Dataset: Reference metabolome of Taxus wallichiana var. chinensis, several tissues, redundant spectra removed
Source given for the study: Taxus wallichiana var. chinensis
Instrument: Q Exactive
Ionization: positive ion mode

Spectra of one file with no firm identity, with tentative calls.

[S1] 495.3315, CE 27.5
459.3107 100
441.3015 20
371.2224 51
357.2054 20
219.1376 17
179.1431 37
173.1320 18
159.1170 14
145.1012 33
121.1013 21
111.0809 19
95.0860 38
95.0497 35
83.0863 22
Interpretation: Mass differences fit 2 H2O to 459.3107. Tentatively CC(CC(O)C(C)(O)C1CCC2(O)C3=C(CCC12C)C1(C)CC(O)C(O)CC1C(=O)C3)C(C)(C)O (C28H46O7, [M+H]+).
Ranked candidates for C28H46O7 [M+H]+: CC(CC(O)C(C)(O)C1CCC2(O)C3=C(CCC12C)C1(C)CC(O)C(O)CC1C(=O)C3)C(C)(C)O 55% | Panuosterone, CC(C)C(C)(O)CC(O)C(C)(O)C1CCC2(O)C3=CC(=O)C4CC(O)C(O)CC4(C)C3CCC12C 20% | makisterone B, CC(CO)C(C)CC(O)C(C)(O)C1CCC2(O)C3=CC(=O)C4CC(O)C(O)CC4(C)C3CCC12C 9% | CC(CO)CC(C)C(O)C(C)(O)C1CCC2(O)C3=CC(=O)C4CC(O)C(O)CC4(C)C3CCC12C 4% | something else 12%

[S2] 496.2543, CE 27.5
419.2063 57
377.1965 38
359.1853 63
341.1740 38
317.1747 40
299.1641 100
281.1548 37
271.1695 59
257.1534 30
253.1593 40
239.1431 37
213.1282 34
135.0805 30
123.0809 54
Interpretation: Likely formula C25H34O9 ([M+NH4]+, ion C25H38NO9+).

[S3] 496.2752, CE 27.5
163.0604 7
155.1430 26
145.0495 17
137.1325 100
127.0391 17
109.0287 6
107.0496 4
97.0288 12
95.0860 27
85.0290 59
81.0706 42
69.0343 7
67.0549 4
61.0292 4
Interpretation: Tentatively Jasminoside N, CC(C)=CCCC(C)=CCOC1OC(COC2OC(CO)C(O)C(O)C2O)C(O)C(O)C1O or a related isomer (C22H38O11, [M+NH4]+).
Ranked candidates for C22H38O11 [M+NH4]+: Jasminoside N, CC(C)=CCCC(C)=CCOC1OC(COC2OC(CO)C(O)C(O)C2O)C(O)C(O)C1O 12% | C=CC(C)(CCC=C(C)C)OC1OC(CO)C(OC2OC(CO)C(O)C(O)C2O)C(O)C1O 9% | CC(C)=CCCC(C)=CCOC1OC(CO)C(OC2OC(CO)C(O)C(O)C2O)C(O)C1O 6% | C=CC(C)(CCC=C(C)C)OC1OC(COC2OC(CO)C(O)C(O)C2O)C(O)C(O)C1O (in silico) 3% | something else 70%

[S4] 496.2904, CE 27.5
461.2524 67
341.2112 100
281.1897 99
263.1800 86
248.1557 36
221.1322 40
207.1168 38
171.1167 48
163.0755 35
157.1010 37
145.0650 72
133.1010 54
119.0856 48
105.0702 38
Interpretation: Mass differences fit H2O + NH3 to 461.2524. Likely formula C26H38O8 ([M+NH4]+, ion C26H42NO8+).

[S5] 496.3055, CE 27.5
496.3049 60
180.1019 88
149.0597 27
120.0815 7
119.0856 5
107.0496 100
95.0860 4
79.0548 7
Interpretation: Tentative composition C30H42NO5+.

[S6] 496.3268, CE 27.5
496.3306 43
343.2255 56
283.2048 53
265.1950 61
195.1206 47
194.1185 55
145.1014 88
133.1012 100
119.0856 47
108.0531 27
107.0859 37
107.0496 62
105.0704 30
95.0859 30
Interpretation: Peaks explained: 145.1014 C11H13+, 133.1012 C10H13+. Tentative composition C27H46NO7+.

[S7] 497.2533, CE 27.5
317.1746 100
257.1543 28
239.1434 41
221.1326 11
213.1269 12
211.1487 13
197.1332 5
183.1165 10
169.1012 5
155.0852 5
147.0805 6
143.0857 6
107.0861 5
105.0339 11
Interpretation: Main product ions: 317.1746 C19H25O4+, 239.1434 C17H19O+. Tentative composition C29H37O7+.

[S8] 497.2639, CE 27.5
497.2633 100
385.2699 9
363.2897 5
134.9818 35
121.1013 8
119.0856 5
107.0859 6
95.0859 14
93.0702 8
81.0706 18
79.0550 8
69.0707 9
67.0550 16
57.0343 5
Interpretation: By mass alone: 121.1013 C9H13+, 119.0856 C9H11+, 107.0859 C8H11+, 95.0859 C7H11+, 93.0702 C7H9+. No confident formula. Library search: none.
